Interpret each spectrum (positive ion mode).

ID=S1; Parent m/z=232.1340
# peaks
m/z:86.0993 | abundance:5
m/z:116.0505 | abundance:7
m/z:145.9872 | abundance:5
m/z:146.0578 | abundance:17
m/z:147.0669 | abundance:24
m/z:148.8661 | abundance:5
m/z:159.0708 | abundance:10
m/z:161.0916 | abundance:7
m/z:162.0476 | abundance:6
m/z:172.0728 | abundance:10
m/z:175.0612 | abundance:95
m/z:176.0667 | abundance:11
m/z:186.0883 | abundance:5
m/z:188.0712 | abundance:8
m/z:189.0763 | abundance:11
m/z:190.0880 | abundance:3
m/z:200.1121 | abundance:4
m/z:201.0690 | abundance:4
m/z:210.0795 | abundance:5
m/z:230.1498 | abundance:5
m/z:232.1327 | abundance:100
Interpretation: Ion C14H18NO2+, likely [M+H]+ of C14H17NO2; structure open. Likely class: Quinolines and derivatives. This scan alone may not settle the call. Estimated probability 0.90. Retention 213 s.
Peak formulas, by exact mass: 116.0505 C8H6N+ (C6H12O2 lost); 188.0712 C11H10NO2+ (C3H8 lost); 232.1327 C14H18NO2+ (precursor)

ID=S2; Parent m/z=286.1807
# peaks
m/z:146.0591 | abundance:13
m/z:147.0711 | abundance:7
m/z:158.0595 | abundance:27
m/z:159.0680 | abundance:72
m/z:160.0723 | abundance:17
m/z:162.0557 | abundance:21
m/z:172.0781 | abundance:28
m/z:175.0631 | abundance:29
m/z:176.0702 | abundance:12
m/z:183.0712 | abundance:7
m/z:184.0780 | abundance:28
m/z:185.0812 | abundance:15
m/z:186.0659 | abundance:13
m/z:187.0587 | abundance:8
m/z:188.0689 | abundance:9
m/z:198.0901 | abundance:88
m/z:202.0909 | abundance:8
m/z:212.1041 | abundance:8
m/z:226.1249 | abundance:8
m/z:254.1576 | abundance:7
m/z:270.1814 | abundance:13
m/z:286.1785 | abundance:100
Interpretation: Ion C18H24NO2+, likely [M+H]+ of C18H23NO2; structure open. This scan alone may not settle the call. Estimated probability 0.71. Retention 236 s.
Chance of each structure for C18H23NO2 [M+H]+: CCCCCC=CCc1c(C)c(O)c2ccccc2[n+]1[O-] 0.32; 1-hydroxy-2-(non-1-en-1-yl)quinolin-4-one, CCCCCCCC=Cc1cc(=O)c2ccccc2n1O 0.03; 1-hydroxy-2-[(E)-non-2-enyl]quinolin-4-one, CCCCCCC=CCc1cc(=O)c2ccccc2n1O 0.03; other 0.62
Peak formulas, by exact mass: 146.0591 C9H8NO+ (C9H16O lost); 158.0595 C10H8NO+ (C8H16O lost); 162.0557 C9H8NO2+ (C9H16 lost); 176.0702 C10H10NO2+ (C8H14 lost); 188.0689 C11H10NO2+ (C7H14 lost); 198.0901 C13H12NO+ (C5H12O lost); 226.1249 C15H16NO+ (C3H8O lost); 286.1785 C18H24NO2+ (precursor)

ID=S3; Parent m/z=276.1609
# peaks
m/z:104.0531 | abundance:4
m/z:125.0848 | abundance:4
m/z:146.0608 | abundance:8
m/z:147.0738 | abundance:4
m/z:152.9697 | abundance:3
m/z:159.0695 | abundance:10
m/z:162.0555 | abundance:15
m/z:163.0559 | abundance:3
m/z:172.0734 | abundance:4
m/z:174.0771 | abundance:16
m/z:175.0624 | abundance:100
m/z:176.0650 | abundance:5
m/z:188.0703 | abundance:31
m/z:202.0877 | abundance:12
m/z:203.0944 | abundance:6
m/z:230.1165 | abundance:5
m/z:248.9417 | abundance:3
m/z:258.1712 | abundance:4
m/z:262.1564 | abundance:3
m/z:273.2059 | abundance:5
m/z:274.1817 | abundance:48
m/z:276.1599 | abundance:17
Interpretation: Ion C16H22NO3+, likely [M+H]+ of C16H21NO3; structure open. Likely class: Quinolines and derivatives. This scan alone may not settle the call. Estimated probability 0.83. Retention 240 s.
Chance of each structure: 2-heptyl-1,3-dihydroxyquinolin-4-one, CCCCCCCc1c(O)c(=O)c2ccccc2n1O as [M+H]+ 0.13; 1-hydroxy-2-(7-hydroxyheptyl)quinolin-1-ium-4-ol, OCCCCCCCc1cc(O)c2ccccc2[n+]1O as [M+H]+ 0.10; 3-hydroxy-2-(7-hydroxyheptyl)-1H-quinolin-4-one, OCCCCCCCc1nc2ccccc2c(O)c1O as [M+H]+ (in silico) 0.09; other 0.68
Peak formulas, by exact mass: 146.0608 C9H8NO+ (C7H14O2 lost); 162.0555 C9H8NO2+ (C7H14O lost); 188.0703 C11H10NO2+ (C5H12O lost); 202.0877 C12H12NO2+ (C4H10O lost); 230.1165 C14H16NO2+ (C2H6O lost); 276.1599 C16H22NO3+ (precursor)

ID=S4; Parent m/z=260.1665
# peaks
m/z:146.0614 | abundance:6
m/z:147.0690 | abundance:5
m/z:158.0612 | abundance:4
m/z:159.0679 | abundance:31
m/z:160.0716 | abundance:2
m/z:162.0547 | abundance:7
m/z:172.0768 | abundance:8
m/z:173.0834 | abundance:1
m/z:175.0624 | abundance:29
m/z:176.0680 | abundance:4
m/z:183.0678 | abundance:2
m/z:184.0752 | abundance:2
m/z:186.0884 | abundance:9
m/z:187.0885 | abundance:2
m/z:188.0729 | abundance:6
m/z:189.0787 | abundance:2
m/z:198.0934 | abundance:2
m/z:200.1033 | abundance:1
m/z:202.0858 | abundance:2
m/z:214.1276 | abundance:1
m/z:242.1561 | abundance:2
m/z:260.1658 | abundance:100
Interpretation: Probably not a sample metabolite as such: calcium adduct ion, CaC15H26N+. Estimated probability 0.70. Retention 219 s.

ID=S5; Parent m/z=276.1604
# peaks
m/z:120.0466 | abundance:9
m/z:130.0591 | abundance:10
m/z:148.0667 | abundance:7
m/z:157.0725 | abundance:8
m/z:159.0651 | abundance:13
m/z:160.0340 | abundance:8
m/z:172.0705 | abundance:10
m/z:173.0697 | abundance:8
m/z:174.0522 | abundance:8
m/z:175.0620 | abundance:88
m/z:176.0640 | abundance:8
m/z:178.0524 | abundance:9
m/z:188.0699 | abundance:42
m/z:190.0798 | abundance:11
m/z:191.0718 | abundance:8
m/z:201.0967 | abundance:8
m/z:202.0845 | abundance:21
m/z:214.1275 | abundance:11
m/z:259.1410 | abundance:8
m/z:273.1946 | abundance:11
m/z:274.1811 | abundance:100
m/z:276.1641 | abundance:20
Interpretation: Ion formula C16H22NO3+; adduct and structure open. Estimated probability 0.99. Retention 232 s.
Chance of each structure: 1-hydroxy-2-(7-hydroxyheptyl)quinolin-1-ium-4-ol, OCCCCCCCc1cc(O)c2ccccc2[n+]1O as [M+H]+ 0.30; 2-heptyl-1,3-dihydroxyquinolin-4-one, CCCCCCCc1c(O)c(=O)c2ccccc2n1O as [M+H]+ 0.12; 3-hydroxy-2-(7-hydroxyheptyl)-1H-quinolin-4-one, OCCCCCCCc1nc2ccccc2c(O)c1O as [M+H]+ (in silico) 0.06; other 0.52
Peak formulas, by exact mass: 188.0699 C11H10NO2+ (C5H12O lost); 191.0718 C11H11O3+ (C5H11N lost); 202.0845 C12H12NO2+ (C4H10O lost)

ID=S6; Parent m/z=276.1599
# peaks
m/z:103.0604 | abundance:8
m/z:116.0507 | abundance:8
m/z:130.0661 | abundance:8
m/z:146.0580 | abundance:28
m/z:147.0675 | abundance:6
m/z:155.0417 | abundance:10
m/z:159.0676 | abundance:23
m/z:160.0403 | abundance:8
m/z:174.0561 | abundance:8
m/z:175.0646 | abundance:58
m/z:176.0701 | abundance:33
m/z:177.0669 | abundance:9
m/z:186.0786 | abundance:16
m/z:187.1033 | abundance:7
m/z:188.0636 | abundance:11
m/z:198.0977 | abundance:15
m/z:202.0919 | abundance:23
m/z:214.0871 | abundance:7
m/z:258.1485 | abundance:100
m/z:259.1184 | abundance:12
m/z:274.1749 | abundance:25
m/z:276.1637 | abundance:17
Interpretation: Ion C16H22NO3+, likely [M+H]+ of C16H21NO3; structure open. Estimated probability 0.71. Retention 209 s.
Peak formulas, by exact mass: 116.0507 C8H6N+ (C8H16O3 lost); 130.0661 C9H8N+ (C7H14O3 lost); 160.0403 C9H6NO2+ (C7H16O lost); 174.0561 C10H8NO2+ (C6H14O lost); 176.0701 C10H10NO2+ (C6H12O lost); 214.0871 C13H12NO2+ (C3H10O lost); 258.1485 C16H20NO2+ (H2O lost)

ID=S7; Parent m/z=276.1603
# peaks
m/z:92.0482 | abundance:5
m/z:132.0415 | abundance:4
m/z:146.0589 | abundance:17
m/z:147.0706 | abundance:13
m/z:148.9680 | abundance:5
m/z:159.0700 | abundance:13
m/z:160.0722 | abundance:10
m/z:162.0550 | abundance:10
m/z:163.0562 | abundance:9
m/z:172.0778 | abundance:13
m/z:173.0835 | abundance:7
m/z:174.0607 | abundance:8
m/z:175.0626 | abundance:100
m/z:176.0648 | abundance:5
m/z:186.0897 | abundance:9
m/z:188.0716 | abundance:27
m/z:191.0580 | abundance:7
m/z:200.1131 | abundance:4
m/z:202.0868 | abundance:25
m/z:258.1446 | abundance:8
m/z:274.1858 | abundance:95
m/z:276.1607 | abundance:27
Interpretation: Ion C16H22NO3+, likely [M+H]+ of C16H21NO3; structure open. Likely class: Quinolines and derivatives. This scan alone may not settle the call. Estimated probability 0.77. Retention 238 s.
Chance of each structure: 2-heptyl-1,3-dihydroxyquinolin-4-one, CCCCCCCc1c(O)c(=O)c2ccccc2n1O as [M+H]+ 0.11; 1-hydroxy-2-(7-hydroxyheptyl)quinolin-1-ium-4-ol, OCCCCCCCc1cc(O)c2ccccc2[n+]1O as [M+H]+ 0.09; 3-hydroxy-2-(7-hydroxyheptyl)-1H-quinolin-4-one, OCCCCCCCc1nc2ccccc2c(O)c1O as [M+H]+ (in silico) 0.09; other 0.71
Peak formulas, by exact mass: 92.0482 C6H6N+ (C10H16O3 lost); 146.0589 C9H8NO+ (C7H14O2 lost); 162.0550 C9H8NO2+ (C7H14O lost); 186.0897 C12H12NO+ (C4H10O2 lost); 188.0716 C11H10NO2+ (C5H12O lost); 202.0868 C12H12NO2+ (C4H10O lost); 276.1607 C16H22NO3+ (precursor)

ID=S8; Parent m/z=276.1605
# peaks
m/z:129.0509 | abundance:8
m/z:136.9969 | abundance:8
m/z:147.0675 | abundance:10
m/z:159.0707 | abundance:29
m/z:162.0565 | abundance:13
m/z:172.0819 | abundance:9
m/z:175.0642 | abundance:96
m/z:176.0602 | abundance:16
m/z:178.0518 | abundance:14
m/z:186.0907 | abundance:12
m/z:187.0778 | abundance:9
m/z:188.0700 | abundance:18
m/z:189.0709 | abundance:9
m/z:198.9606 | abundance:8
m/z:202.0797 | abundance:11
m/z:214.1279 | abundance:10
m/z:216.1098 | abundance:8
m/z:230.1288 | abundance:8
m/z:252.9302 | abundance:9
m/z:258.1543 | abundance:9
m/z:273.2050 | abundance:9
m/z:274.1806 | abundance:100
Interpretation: Ion formula C16H22NO3+; adduct and structure open. Likely class: Quinolines and derivatives. Estimated probability 0.99. Retention 228 s.
Chance of each structure: 1-hydroxy-2-(7-hydroxyheptyl)quinolin-1-ium-4-ol, OCCCCCCCc1cc(O)c2ccccc2[n+]1O as [M+H]+ 0.30; 2-heptyl-1,3-dihydroxyquinolin-4-one, CCCCCCCc1c(O)c(=O)c2ccccc2n1O as [M+H]+ 0.12; 3-hydroxy-2-(7-hydroxyheptyl)-1H-quinolin-4-one, OCCCCCCCc1nc2ccccc2c(O)c1O as [M+H]+ (in silico) 0.06; other 0.52
Peak formulas, by exact mass: 162.0565 C9H8NO2+ (C7H14O lost); 178.0518 C9H8NO3+ (C7H14 lost); 186.0907 C12H12NO+ (C4H10O2 lost); 188.0700 C11H10NO2+ (C5H12O lost)

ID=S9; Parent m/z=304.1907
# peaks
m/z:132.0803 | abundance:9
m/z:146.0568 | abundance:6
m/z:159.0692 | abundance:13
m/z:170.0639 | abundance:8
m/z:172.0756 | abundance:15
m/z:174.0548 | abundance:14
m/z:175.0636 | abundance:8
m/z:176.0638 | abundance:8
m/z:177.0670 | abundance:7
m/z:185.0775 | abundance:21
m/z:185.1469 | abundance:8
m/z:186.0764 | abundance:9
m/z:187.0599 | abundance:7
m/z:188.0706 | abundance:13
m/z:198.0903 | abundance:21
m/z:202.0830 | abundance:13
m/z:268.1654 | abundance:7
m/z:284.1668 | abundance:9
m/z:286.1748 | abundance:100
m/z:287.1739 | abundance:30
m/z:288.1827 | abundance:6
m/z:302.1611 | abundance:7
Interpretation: Ion formula C18H26NO3+; adduct and structure open. This scan alone may not settle the call. Much of the strong signal is not assigned to this ion. Retention 223 s.

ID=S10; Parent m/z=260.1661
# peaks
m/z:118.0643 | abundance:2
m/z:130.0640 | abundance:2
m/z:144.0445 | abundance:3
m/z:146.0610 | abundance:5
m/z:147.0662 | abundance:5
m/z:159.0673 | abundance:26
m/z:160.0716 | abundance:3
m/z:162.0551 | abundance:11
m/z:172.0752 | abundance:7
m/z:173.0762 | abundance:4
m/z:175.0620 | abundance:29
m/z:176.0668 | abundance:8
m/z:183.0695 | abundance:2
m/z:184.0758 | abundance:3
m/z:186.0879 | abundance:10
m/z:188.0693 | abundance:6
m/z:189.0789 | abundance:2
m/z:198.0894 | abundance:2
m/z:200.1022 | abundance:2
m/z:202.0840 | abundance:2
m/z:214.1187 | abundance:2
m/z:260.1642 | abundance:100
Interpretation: Probably not a sample metabolite as such: calcium adduct ion, CaC15H26N+. Estimated probability 0.70. Retention 209 s.

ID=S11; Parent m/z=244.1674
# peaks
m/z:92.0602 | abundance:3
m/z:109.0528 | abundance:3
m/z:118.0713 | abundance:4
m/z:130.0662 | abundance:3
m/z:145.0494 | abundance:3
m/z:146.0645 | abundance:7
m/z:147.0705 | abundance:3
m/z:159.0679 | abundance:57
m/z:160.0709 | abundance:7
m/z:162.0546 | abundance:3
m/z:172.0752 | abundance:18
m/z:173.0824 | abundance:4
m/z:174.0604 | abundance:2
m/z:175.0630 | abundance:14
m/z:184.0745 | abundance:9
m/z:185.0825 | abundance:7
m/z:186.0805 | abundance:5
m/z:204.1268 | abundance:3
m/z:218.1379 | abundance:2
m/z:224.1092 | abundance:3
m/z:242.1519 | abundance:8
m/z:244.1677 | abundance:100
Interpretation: Likely HHQ, CCCCCCCc1cc(=O)c2ccccc2[nH]1 (C16H21NO, [M+H]+). Likely class: Quinolines and derivatives. Estimated probability 0.83. Retention 223 s.
Chance of each structure for C16H21NO [M+H]+: HHQ, CCCCCCCc1cc(=O)c2ccccc2[nH]1 0.83; other 0.17
Peak formulas, by exact mass: 130.0662 C9H8N+ (C7H14O lost); 172.0752 C11H10NO+ (C5H12 lost); 244.1677 C16H22NO+ (precursor)

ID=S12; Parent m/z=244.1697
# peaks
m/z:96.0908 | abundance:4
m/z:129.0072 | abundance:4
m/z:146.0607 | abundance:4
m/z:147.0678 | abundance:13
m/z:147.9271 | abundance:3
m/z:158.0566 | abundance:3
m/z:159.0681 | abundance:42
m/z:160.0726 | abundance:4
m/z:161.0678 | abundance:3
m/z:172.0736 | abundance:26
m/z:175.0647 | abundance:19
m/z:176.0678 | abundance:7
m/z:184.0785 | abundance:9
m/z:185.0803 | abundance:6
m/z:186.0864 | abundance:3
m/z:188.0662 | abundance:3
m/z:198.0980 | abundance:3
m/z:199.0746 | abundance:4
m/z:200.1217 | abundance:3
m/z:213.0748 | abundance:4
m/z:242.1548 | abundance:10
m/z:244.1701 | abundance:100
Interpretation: Ion C16H22NO+, likely [M+H]+ of C16H21NO; structure open. Retention 232 s.

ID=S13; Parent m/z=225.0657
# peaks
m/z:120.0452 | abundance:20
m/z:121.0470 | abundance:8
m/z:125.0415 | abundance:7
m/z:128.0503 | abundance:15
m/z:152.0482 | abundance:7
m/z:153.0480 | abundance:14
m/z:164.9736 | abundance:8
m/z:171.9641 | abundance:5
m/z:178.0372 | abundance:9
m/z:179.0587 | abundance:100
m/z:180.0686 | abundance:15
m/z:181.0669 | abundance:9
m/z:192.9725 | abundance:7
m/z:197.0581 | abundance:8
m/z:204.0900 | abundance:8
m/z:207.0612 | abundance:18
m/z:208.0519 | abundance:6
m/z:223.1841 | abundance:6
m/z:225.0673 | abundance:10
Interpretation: [M+H]+ of C13H8N2O2; best candidate, uncertain: phenazine-1-carboxylic acid, O=C(O)c1cccc2nc3ccccc3nc12. This scan alone may not settle the call. Estimated probability 0.55. Retention 194 s.
Chance of each structure for C13H8N2O2 [M+H]+: phenazine-1-carboxylic acid, O=C(O)c1cccc2nc3ccccc3nc12 0.55; other 0.45
Peak formulas, by exact mass: 120.0452 C7H6NO+ (C6H3NO lost); 128.0503 C9H6N+ (C4H3NO2 lost); 152.0482 C11H6N+ (C2H3NO2 lost); 179.0587 C12H7N2+ (CH2O2 lost); 225.0673 C13H9N2O2+ (precursor)

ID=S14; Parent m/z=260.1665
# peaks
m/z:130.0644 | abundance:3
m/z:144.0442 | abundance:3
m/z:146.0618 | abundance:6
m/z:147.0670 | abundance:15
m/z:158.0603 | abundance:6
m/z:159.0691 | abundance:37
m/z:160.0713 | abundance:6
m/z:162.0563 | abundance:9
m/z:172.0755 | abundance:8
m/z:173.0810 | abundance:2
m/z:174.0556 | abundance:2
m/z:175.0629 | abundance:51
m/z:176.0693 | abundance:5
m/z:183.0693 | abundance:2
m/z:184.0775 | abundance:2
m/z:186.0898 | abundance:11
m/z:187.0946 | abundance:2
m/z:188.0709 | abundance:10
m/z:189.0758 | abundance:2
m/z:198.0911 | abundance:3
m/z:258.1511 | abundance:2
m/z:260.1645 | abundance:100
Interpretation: Probably not a sample metabolite as such: calcium adduct ion, CaC15H26N+. Estimated probability 0.70. Retention 217 s.

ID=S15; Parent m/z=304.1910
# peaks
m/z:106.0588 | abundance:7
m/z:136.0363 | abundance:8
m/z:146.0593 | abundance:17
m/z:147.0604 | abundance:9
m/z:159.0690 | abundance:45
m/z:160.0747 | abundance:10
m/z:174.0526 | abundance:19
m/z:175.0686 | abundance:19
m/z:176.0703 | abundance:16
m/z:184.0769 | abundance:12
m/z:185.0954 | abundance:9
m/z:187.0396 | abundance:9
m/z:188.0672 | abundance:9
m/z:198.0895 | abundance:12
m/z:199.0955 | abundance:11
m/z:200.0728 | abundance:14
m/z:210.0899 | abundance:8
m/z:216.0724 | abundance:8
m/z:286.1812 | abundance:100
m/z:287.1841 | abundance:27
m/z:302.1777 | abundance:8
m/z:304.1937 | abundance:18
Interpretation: Tentative composition C18H26NO3+. Estimated probability 0.82. Retention 238 s.
Peak formulas, by exact mass: 146.0593 C9H8NO+ (C9H18O2 lost); 176.0703 C10H10NO2+ (C8H16O lost); 185.0954 C13H13O+ (C5H13NO2 lost); 286.1812 C18H24NO2+ (H2O lost); 304.1937 C18H26NO3+ (precursor)

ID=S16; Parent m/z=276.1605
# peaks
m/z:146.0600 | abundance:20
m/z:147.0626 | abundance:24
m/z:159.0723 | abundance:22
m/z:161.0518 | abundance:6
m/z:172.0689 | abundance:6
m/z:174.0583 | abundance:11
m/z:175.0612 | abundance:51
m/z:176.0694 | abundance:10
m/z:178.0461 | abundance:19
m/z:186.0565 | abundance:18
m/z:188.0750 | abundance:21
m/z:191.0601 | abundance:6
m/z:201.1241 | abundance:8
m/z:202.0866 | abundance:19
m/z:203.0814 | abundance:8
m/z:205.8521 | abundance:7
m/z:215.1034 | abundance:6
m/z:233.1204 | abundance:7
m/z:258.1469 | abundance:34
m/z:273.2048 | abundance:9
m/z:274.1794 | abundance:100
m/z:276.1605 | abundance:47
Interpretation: Ion C16H22NO3+, likely [M+H]+ of C16H21NO3; structure open. Much of the strong signal is not assigned to this ion. Retention 230 s.

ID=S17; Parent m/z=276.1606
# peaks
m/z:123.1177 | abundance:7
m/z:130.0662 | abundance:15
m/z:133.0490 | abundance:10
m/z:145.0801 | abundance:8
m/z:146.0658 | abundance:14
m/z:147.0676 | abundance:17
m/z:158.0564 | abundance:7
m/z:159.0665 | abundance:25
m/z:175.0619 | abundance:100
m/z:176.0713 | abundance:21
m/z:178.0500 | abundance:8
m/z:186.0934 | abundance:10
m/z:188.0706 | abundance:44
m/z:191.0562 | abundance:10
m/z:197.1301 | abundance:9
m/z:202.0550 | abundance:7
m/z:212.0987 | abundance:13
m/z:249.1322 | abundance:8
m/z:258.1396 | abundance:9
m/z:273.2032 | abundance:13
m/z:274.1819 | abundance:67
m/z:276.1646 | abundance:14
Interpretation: Ion C16H22NO3+, likely [M+H]+ of C16H21NO3; structure open. This scan alone may not settle the call. Estimated probability 0.80. Retention 222 s.
Chance of each structure: 2-heptyl-1,3-dihydroxyquinolin-4-one, CCCCCCCc1c(O)c(=O)c2ccccc2n1O as [M+H]+ 0.11; 1-hydroxy-2-(7-hydroxyheptyl)quinolin-1-ium-4-ol, OCCCCCCCc1cc(O)c2ccccc2[n+]1O as [M+H]+ 0.09; 3-hydroxy-2-(7-hydroxyheptyl)-1H-quinolin-4-one, OCCCCCCCc1nc2ccccc2c(O)c1O as [M+H]+ (in silico) 0.09; other 0.71
Peak formulas, by exact mass: 123.1177 C9H15+ (C7H7NO3 lost); 130.0662 C9H8N+ (C7H14O3 lost); 176.0713 C10H10NO2+ (C6H12O lost); 178.0500 C9H8NO3+ (C7H14 lost); 186.0934 C12H12NO+ (C4H10O2 lost); 188.0706 C11H10NO2+ (C5H12O lost)

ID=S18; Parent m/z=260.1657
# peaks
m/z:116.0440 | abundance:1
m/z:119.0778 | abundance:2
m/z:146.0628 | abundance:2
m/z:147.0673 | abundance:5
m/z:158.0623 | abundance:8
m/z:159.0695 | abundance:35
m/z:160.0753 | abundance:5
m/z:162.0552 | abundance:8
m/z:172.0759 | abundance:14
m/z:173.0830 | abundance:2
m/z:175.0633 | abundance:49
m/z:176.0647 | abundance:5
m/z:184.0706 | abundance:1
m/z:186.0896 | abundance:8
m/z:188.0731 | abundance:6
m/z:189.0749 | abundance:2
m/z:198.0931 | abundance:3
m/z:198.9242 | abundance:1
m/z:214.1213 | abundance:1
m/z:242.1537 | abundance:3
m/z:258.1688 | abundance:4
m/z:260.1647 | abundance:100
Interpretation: Probably not a sample metabolite as such: calcium adduct ion, CaC15H26N+. Estimated probability 0.70. Retention 200 s.

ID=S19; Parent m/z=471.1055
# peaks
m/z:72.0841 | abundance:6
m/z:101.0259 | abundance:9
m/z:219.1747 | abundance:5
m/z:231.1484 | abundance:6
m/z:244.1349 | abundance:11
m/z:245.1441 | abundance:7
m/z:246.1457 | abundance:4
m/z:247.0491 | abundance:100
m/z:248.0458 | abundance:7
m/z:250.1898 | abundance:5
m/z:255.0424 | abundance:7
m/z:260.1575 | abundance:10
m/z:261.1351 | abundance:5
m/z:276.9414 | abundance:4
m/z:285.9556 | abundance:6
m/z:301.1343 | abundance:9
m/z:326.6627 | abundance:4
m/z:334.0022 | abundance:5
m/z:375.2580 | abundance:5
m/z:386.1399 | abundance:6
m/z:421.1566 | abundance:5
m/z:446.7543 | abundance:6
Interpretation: Ion formula C26H16N4NaO4+; adduct and structure open. This scan alone may not settle the call. Estimated probability 0.96. Retention 207 s.

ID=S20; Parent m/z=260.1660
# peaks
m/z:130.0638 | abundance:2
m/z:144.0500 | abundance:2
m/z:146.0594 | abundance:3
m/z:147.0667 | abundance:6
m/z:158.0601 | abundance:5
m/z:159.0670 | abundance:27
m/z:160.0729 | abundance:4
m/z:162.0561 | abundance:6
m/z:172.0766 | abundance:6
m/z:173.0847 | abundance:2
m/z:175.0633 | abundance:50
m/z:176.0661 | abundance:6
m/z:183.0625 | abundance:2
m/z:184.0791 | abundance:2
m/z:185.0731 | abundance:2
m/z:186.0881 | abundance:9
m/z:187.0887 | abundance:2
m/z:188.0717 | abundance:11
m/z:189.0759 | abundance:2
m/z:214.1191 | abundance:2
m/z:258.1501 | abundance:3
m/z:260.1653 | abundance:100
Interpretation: Probably not a sample metabolite as such: calcium adduct ion, CaC15H26N+. Estimated probability 0.70. Retention 206 s.

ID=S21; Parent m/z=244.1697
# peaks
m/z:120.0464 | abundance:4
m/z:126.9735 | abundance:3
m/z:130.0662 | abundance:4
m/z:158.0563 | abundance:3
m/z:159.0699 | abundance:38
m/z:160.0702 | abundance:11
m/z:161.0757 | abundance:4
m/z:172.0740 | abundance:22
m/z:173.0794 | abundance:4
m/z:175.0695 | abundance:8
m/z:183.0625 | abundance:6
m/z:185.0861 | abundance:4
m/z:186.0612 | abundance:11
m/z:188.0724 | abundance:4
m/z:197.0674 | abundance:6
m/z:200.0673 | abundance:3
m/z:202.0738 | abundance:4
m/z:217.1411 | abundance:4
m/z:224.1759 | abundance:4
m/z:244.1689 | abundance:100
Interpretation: Likely HHQ, CCCCCCCc1cc(=O)c2ccccc2[nH]1 (C16H21NO, [M+H]+). Retention 242 s.

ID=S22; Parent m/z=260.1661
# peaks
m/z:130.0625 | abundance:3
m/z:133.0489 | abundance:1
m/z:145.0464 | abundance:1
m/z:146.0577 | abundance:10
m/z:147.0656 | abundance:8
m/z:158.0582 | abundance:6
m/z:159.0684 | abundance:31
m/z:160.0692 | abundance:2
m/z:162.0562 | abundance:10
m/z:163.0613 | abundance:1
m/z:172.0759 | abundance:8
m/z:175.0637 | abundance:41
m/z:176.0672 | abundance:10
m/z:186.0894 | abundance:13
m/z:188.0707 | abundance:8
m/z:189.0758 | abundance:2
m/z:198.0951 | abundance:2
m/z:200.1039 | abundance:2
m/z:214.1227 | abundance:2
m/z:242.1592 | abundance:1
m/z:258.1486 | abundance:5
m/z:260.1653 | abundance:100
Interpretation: Probably not a sample metabolite as such: calcium adduct ion, CaC15H26N+. Estimated probability 0.70. Retention 211 s.

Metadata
Organism: Pseudomonas aeruginosa
Instrument: microTOF LC
Run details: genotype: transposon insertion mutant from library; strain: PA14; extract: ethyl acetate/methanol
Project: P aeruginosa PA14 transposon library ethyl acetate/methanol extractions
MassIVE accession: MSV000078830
